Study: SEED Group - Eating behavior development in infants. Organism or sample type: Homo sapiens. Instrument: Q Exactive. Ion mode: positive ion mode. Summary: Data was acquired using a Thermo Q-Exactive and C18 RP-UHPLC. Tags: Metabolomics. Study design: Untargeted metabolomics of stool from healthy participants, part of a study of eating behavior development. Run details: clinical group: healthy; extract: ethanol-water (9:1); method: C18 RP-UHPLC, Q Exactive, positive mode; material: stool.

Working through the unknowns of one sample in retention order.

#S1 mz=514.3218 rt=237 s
89.0597; 16 (C4H9O2+) | 97.1011; 4 (C7H13+) | 125.0960; 5 (C8H13O+) | 133.0858; 8 (C6H13O3+) | 215.1278; 100 (C11H19O4+) | 216.1311; 6 | 259.1536; 12 (C13H23O5+) | 303.1794; 8 | 347.2062; 4 | 479.2845; 4 (C23H43O10+ loss of H2O + NH3)
Ion C23H48NO11+, likely [M+NH4]+ of C23H44O11; structure open.
Candidates for C23H44O11 [M+NH4]+, with the chance of each: O=C(O)CCCCCCCC(=O)OCCOCCOCCOCCOCCOCCOCCO (in silico) 15%; O=C(CCCCCCCC(=O)OCCOCCOCCOCCO)OCCOCCOCCO (in silico) 7%; something else 78%

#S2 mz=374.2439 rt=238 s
62.0604; 39 (C2H8NO+) | 72.0810; 11 (C4H10N+) | 81.0700; 6 (C6H9+) | 107.0854; 7 (C8H11+) | 110.0712; 48 (C5H8N3+) | 119.0854; 14 (C9H11+) | 122.0963; 9 (C8H12N+) | 125.0961; 6 (C8H13O+) | 135.1040; 7 | 149.1073; 26 (C9H13N2+) | 156.0768; 71 (C6H10N3O2+) | 161.1074; 12 (C10H13N2+) | 204.1620; 19 (C13H20N2+•) | 205.1698; 40 (C13H21N2+) | 207.1129; 16 (C11H15N2O2+) | 235.1444; 8 (C13H19N2O2+) | 249.1594; 34 (C14H21N2O2+) | 250.1672; 96 (C14H22N2O2+•) | 251.1707; 6 | 256.1902; 7 (C14H26NO3+) | 275.1749; 18 (C16H23N2O2+ loss of C5H9NO) | 374.2440; 100 (C21H32N3O3+ (precursor))
Ion formula probably C21H32N3O3+. This scan alone may not settle the call.
Candidates for C21H31N3O3 [M+H]+, with the chance of each: CC(C)(C)c1cc(CNC(Cc2cnc[nH]2)C(=O)O)cc(C(C)(C)C)c1O (in silico) 13%; something else 87%

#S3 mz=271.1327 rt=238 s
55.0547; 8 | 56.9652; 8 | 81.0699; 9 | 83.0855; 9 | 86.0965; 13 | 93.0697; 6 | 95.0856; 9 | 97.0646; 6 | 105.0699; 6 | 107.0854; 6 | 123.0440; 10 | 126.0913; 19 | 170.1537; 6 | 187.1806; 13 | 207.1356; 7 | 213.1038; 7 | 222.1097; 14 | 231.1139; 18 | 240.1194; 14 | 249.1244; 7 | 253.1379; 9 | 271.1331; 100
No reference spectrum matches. No confident formula. Small ions: 126.0913 C7H12NO+, 123.0440 C7H7O2+, 107.0854 C8H11+, 105.0699 C8H9+, 95.0856 C7H11+, 93.0697 C7H9+, 86.0965 C5H12N+, 83.0855 C6H11+, 81.0699 C6H9+, 55.0547 C4H7+. Possible markers: 86.0965 (leucine or isoleucine immonium).

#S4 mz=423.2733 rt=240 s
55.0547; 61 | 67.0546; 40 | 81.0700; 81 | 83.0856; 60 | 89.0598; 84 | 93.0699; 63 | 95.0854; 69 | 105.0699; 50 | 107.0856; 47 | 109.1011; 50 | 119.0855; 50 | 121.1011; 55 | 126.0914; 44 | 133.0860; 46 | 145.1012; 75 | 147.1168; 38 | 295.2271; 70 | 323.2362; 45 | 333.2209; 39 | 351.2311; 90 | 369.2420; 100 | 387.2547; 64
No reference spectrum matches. No confident formula. Losses from the precursor: 3 H2O to 369.2420. Small ions: 147.1168 C11H15+, 145.1012 C11H13+, 133.0860 C6H13O3+, 126.0914 C7H12NO+, 121.1011 C9H13+, 119.0855 C9H11+, 109.1011 C8H13+, 107.0856 C8H11+, 105.0699 C8H9+, 95.0854 C7H11+, 93.0699 C7H9+, 89.0598 C4H9O2+, 83.0856 C6H11+, 81.0700 C6H9+, 67.0546 C5H7+, 55.0547 C4H7+. Possible markers: 133.0860 (polyethylene glycol unit), 89.0598 (polyethylene glycol unit).

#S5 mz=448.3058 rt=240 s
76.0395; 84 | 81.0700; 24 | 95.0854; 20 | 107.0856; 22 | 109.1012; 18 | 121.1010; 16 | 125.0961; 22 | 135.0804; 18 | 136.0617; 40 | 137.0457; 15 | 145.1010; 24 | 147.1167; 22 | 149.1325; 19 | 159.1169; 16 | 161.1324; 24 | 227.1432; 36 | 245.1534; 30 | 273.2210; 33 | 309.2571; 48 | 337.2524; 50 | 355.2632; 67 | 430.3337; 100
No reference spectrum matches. No confident formula. Small ions: 161.1324 C12H17+, 159.1169 C12H15+, 149.1325 C11H17+, 147.1167 C11H15+, 145.1010 C11H13+, 137.0457 C5H5N4O+, 136.0617 C5H6N5+, 135.0804 C9H11O+, 125.0961 C8H13O+, 121.1010 C9H13+, 109.1012 C8H13+, 107.0856 C8H11+, 95.0854 C7H11+, 81.0700 C6H9+, 76.0395 C2H6NO2+. Possible markers: 136.0617 (protonated adenine).

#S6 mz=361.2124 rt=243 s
55.0547; 8 (C4H7+) | 67.0545; 5 (C5H7+) | 74.0603; 31 (C3H8NO+) | 79.0544; 5 (C6H7+) | 81.0699; 7 (C6H9+) | 83.0857; 13 (C6H11+) | 87.0441; 14 (C4H7O2+) | 93.0698; 8 (C7H9+) | 95.0855; 9 (C7H11+) | 105.0700; 5 (C8H9+) | 107.0857; 6 (C8H11+) | 109.1012; 5 (C8H13+) | 119.0856; 6 (C9H11+) | 126.0913; 15 (C7H12NO+) | 134.0963; 21 (C9H12N+) | 174.1488; 6 (C9H20NO2+) | 176.1069; 23 (C11H14NO+) | 194.1174; 9 (C11H16NO2+) | 218.1178; 9 (C13H16NO2+) | 236.1281; 100 (C13H18NO3+) | 237.1308; 6 | 246.1699; 7 (C12H24NO4+)
Ion formula probably C20H29N2O4+.

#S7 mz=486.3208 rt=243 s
68.0498; 7 (C4H6N+) | 69.0338; 8 (C4H5O+) | 69.0702; 5 (C5H9+) | 80.0496; 12 (C5H6N+) | 81.0336; 2 (C5H5O+) | 81.0700; 4 (C6H9+) | 83.0856; 2 (C6H11+) | 89.0597; 4 | 95.0856; 3 (C7H11+) | 98.0600; 12 (C5H8NO+) | 99.0440; 19 (C5H7O2+) | 107.0853; 2 (C8H11+) | 111.1167; 2 (C8H15+) | 119.0854; 2 (C9H11+) | 123.0804; 2 (C8H11O+) | 125.0961; 2 (C8H13O+) | 133.0860; 2 | 143.1064; 4 (C8H15O2+) | 343.1285; 3 | 426.2999; 10 (C27H40NO3+ loss of C2H4O2) | 468.3112; 5 (C29H42NO4+ loss of H2O) | 486.3217; 100 (C29H44NO5+ (precursor))
Ion C29H44NO5+, likely [M+H]+ of C29H43NO5; structure open.

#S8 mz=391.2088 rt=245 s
67.0546; 4 (C5H7+) | 71.0858; 5 (C5H11+) | 79.0544; 5 (C6H7+) | 81.0699; 8 (C6H9+) | 91.0542; 4 (C7H7+) | 93.0699; 9 (C7H9+) | 95.0855; 7 (C7H11+) | 105.0699; 6 (C8H9+) | 107.0489; 5 (C7H7O+) | 107.0855; 7 (C8H11+) | 119.0854; 6 (C9H11+) | 133.0648; 5 (C9H9O+) | 133.1010; 5 (C10H13+) | 140.0705; 6 | 145.1012; 6 (C11H13+) | 149.0234; 29 (C8H5O3+) | 265.1542; 16 | 337.2527; 5 | 354.2514; 5 | 355.2626; 8 | 373.2000; 6 (C20H30NaO5+ loss of H2O) | 391.2089; 100 (C20H32NaO6+ (precursor))
Ion formula probably C20H32NaO6+.

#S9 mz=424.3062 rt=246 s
81.0700; 15 (C6H9+) | 93.0699; 11 (C7H9+) | 95.0854; 14 (C7H11+) | 105.0699; 13 (C8H9+) | 107.0855; 14 (C8H11+) | 109.1012; 14 (C8H13+) | 119.0855; 14 (C9H11+) | 145.1011; 16 (C11H13+) | 147.1168; 14 (C11H15+) | 159.1167; 15 (C12H15+) | 194.1174; 12 (C11H16NO2+) | 197.1324; 20 (C15H17+) | 213.1634; 23 (C16H21+) | 243.1378; 30 | 307.2412; 40 (C23H31+) | 325.2523; 29 (C23H33O+ loss of CH9NO4) | 335.2377; 22 (C24H31O+ loss of H11NO4) | 351.2317; 13 | 353.2476; 100 (C24H33O2+ loss of H9NO3) | 371.2576; 40 (C24H35O3+ loss of 2 H2O + NH3) | 389.2689; 45 (C24H37O4+ loss of H2O + NH3) | 407.2818; 15
Likely 3-alpha-7-beta-12-keto, CC(CCC(=O)O)C1CCC2C3C(O)CC4CC(O)CCC4(C)C3CC(=O)C12C (C24H38O5, [M+NH4]+). Likely class: Steroids and steroid derivatives.
Candidates for C24H38O5 [M+NH4]+, with the chance of each: 3-alpha-7-beta-12-keto, CC(CCC(=O)O)C1CCC2C3C(O)CC4CC(O)CCC4(C)C3CC(=O)C12C 79%; CC(CCC(=O)O)C1CCC2C3CCC4CC(O)CCC4(C)C3C(O)C(=O)C12C 4%; something else 17%

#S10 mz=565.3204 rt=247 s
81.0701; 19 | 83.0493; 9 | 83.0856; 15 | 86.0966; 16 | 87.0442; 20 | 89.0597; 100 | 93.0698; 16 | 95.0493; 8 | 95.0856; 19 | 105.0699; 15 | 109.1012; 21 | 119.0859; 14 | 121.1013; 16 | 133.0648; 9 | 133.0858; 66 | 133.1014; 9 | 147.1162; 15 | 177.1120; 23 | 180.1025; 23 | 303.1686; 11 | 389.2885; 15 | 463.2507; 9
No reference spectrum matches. No confident formula. Losses from the precursor: C6H8O6 to 389.2885. Small ions: 147.1162 C11H15+, 133.1014 C10H13+, 133.0858 C6H13O3+, 121.1013 C9H13+, 119.0859 C9H11+, 109.1012 C8H13+, 105.0699 C8H9+, 95.0856 C7H11+, 95.0493 C6H7O+, 93.0698 C7H9+, 89.0597 C4H9O2+, 87.0442 C4H7O2+, 86.0966 C5H12N+, 83.0856 C6H11+, 83.0493 C5H7O+, 81.0701 C6H9+. Possible markers: 133.0858 (polyethylene glycol unit), 89.0597 (polyethylene glycol unit), 86.0966 (leucine or isoleucine immonium).

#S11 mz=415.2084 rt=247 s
55.0548; 3 (C4H7+) | 67.0545; 3 (C5H7+) | 69.0703; 3 (C5H9+) | 79.0542; 3 (C6H7+) | 81.0699; 7 (C6H9+) | 83.0856; 5 (C6H11+) | 87.0441; 3 (C4H7O2+) | 89.0597; 33 | 93.0698; 4 (C7H9+) | 95.0854; 6 (C7H11+) | 105.0697; 3 (C8H9+) | 107.0855; 4 (C8H11+) | 109.1012; 4 (C8H13+) | 119.0855; 4 (C9H11+) | 133.0858; 18 | 133.1009; 3 (C10H13+) | 145.1011; 3 (C11H13+) | 177.1118; 3 | 230.1176; 4 | 290.1379; 28 | 397.1983; 17 (C22H30NaO5+ loss of H2O) | 415.2087; 100 (C22H32NaO6+ (precursor))
Ion formula probably C22H32NaO6+.

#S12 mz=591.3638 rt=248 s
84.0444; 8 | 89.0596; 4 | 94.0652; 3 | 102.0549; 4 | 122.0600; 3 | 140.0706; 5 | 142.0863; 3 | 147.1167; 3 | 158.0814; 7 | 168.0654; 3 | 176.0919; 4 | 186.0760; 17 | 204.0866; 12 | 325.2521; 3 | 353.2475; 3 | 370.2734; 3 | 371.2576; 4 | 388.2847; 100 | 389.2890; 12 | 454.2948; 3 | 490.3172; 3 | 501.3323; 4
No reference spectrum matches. Candidate ion formulas, none certain: C32H51N2O8+ (score 0.23, explains 100%). Losses from the precursor: C8H13NO5 to 388.2847. Small ions: 158.0814 C7H12NO3+, 84.0444 C4H6NO+.

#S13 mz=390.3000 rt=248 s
81.0700; 16 (C6H9+) | 95.0854; 12 (C7H11+) | 107.0855; 16 (C8H11+) | 109.1012; 12 (C8H13+) | 121.1012; 11 (C9H13+) | 123.0804; 11 (C8H11O+) | 125.0960; 23 (C8H13O+) | 135.0803; 12 (C9H11O+) | 145.1012; 18 (C11H13+) | 147.1167; 20 (C11H15+) | 149.1324; 12 (C11H17+) | 159.1169; 13 (C12H15+) | 161.1324; 14 (C12H17+) | 199.1479; 14 (C15H19+) | 215.1794; 17 (C16H23+) | 227.1431; 29 | 245.1534; 33 (C16H21O2+) | 309.2567; 63 (C23H33+ loss of CH7NO3) | 319.2417; 11 (C24H31+ loss of H9NO3) | 337.2521; 60 (C24H33O+ loss of 2 H2O + NH3) | 355.2631; 100 (C24H35O2+ loss of H2O + NH3) | 390.3003; 79 (C24H40NO3+ (precursor))
Ion formula probably C24H40NO3+. Likely class: Steroids and steroid derivatives.

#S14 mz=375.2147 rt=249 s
62.0604; 19 | 67.0545; 6 (C5H7+) | 79.0544; 7 (C6H7+) | 81.0700; 9 (C6H9+) | 83.0856; 4 (C6H11+) | 88.0756; 8 | 91.0542; 7 (C7H7+) | 93.0699; 7 (C7H9+) | 95.0491; 4 (C6H7O+) | 95.0854; 7 (C7H11+) | 105.0699; 7 (C8H9+) | 107.0492; 5 (C7H7O+) | 107.0856; 5 (C8H11+) | 109.0648; 6 (C7H9O+) | 117.0697; 5 (C9H9+) | 119.0854; 6 (C9H11+) | 121.1012; 4 (C9H13+) | 131.0854; 5 (C10H11+) | 145.1014; 4 (C11H13+) | 147.1167; 4 (C11H15+) | 357.2035; 12 (C20H30NaO4+ loss of H2O) | 375.2144; 100 (C20H32NaO5+ (precursor))
Ion formula probably C20H32NaO5+. This scan alone may not settle the call.
Candidates for C20H32O5 [M+Na]+, with the chance of each: PGI2, CCCCCC(O)C=CC1C(O)CC2OC(=CCCCC(=O)O)CC21 26%; Thromboxane A2, CCCCCC(O)C=CC1OC2CC(O2)C1CC=CCCCC(=O)O 6%; Levuglandin D2, CCCCCC(O)C=CC(C(C)=O)C(C=O)CC=CCCCC(=O)O 3%; something else 65%

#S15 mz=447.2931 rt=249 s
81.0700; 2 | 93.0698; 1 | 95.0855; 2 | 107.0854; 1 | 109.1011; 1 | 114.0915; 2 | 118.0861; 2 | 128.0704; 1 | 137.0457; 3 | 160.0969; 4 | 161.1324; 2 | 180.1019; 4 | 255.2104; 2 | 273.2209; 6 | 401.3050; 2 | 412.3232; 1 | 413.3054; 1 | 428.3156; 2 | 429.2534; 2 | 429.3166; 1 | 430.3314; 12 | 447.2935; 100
Ion formula C21H44NaO8+; adduct and structure open. This ion alone may not settle the call.

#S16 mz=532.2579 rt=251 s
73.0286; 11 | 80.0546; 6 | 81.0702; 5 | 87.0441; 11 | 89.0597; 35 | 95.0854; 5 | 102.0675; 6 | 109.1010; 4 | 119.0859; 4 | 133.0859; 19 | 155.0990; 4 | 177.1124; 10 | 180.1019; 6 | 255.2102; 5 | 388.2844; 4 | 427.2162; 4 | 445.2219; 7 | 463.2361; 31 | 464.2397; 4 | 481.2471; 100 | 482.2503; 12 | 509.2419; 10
Ion formula probably C27H40NaO9+. What was isolated is the M+1 isotope of that ion.

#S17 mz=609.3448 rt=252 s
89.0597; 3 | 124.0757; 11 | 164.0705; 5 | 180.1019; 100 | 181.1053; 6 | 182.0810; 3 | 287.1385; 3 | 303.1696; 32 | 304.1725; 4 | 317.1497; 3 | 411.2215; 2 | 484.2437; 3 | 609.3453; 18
Ion formula C27H54NaO13+; adduct and structure open. This ion alone may not settle the call. Some main peaks are unassigned, so the spectrum may be mixed.

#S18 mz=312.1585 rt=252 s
58.0656; 7 (C3H8N+) | 67.0545; 9 (C5H7+) | 69.0702; 8 (C5H9+) | 79.0544; 7 (C6H7+) | 81.0700; 14 (C6H9+) | 93.0699; 8 (C7H9+) | 95.0855; 11 (C7H11+) | 107.0491; 100 (C7H7O+) | 107.0855; 8 (C8H11+) | 108.0522; 7 | 109.1013; 8 (C8H13+) | 119.0856; 7 (C9H11+) | 121.1011; 7 (C9H13+) | 123.0440; 46 (C7H7O2+) | 124.0473; 8 | 130.0651; 7 (C9H8N+) | 133.1011; 7 (C10H13+) | 147.0804; 10 (C10H11O+) | 164.1069; 8 (C10H14NO+) | 206.1175; 16 (C12H16NO2+) | 275.2001; 11 | 312.1591; 39 (C19H22NO3+ (precursor))
Ion formula probably C19H22NO3+. The call may need more than this one scan.

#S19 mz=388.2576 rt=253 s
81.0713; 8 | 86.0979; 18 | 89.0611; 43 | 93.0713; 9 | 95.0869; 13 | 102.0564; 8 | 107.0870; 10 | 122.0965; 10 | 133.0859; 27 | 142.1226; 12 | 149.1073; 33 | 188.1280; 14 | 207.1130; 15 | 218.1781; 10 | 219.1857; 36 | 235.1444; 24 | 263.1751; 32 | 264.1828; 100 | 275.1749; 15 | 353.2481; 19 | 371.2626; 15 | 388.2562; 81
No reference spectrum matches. No confident formula. Small ions: 149.1073 C9H13N2+, 142.1226 C8H16NO+, 133.0859 C6H13O3+, 122.0965 C8H12N+. Possible markers: 133.0859 (polyethylene glycol unit).

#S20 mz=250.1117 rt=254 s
69.0702; 16 (C5H9+) | 81.0700; 3 | 107.0855; 3 | 119.0855; 3 | 134.0460; 4 (C5H4N5+) | 137.0598; 10 | 165.0232; 3 | 182.0495; 100 (C6H8N5S+ loss of C5H8) | 183.0530; 3 | 194.0495; 14 (C7H8N5S+ loss of C4H8) | 250.1120; 50 (C11H16N5S+ (precursor))
[M+H]+ of C11H15N5S; best candidate, uncertain: N-(3-methylbut-2-enyl)-2-methylsulfanyl-7H-purin-6-amine, CSc1nc(NCC=C(C)C)c2[nH]cnc2n1.
Candidates for C11H15N5S [M+H]+, with the chance of each: N-(3-methylbut-2-enyl)-2-methylsulfanyl-7H-purin-6-amine, CSc1nc(NCC=C(C)C)c2[nH]cnc2n1 60%; something else 40%

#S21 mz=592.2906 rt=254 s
70.0654; 20 (C4H8N+) | 81.0699; 25 (C6H9+) | 87.0441; 17 (C4H7O2+) | 89.0597; 59 | 93.0700; 18 (C7H9+) | 95.0855; 20 (C7H11+) | 107.0852; 23 (C8H11+) | 119.0854; 21 (C9H11+) | 133.0860; 32 | 147.1170; 23 (C11H15+) | 161.1329; 16 (C12H17+) | 180.1016; 27 (C10H14NO2+) | 255.2100; 59 (C19H27+) | 285.1592; 19 | 299.1745; 59 | 300.1826; 100 | 388.2820; 17 (C22H39NNaO3+) | 395.2260; 26 (C22H35O4S+) | 413.2364; 66 (C22H37O5S+) | 493.1919; 35 | 511.2000; 29 | 532.2695; 59 (C27H43NNaO6S+ loss of C2H4O2)
Ion C29H47NNaO8S+, likely [M+Na]+ of C29H47NO8S; structure open. This scan alone may not settle the call.

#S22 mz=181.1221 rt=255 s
56.9652; 6 | 67.0545; 2 (C5H7+) | 79.0542; 2 (C6H7+) | 81.0699; 3 (C6H9+) | 93.0699; 5 (C7H9+ loss of C4H8O2) | 95.0854; 6 (C7H11+ loss of C4H6O2) | 107.0855; 12 (C8H11+ loss of C3H6O2) | 111.9683; 3 | 119.0855; 2 (C9H11+ loss of C2H6O2) | 121.0649; 2 (C8H9O+ loss of C3H8O) | 121.1011; 10 (C9H13+ loss of C2H4O2) | 123.0802; 3 (C8H11O+ loss of C3H6O) | 125.0597; 2 (C7H9O2+ loss of C4H8) | 135.1167; 25 (C10H15+ loss of CH2O2) | 136.0754; 2 | 136.1114; 2 | 139.0753; 4 (C8H11O2+ loss of C3H6) | 145.1011; 6 (C11H13+ loss of 2 H2O) | 163.1116; 19 (C11H15O+ loss of H2O) | 174.9849; 2 | 176.9805; 5 | 181.1221; 100 (C11H17O2+ (precursor))
Likely Dihydroactinidiolide, CC1(C)CCCC2(C)OC(=O)C=C12 or a close isomer (C11H16O2, [M+H]+). Likely class: Benzofurans.
Candidates for C11H16O2 [M+H]+, with the chance of each: Dihydroactinidiolide, CC1(C)CCCC2(C)OC(=O)C=C12 40%; something else 60%
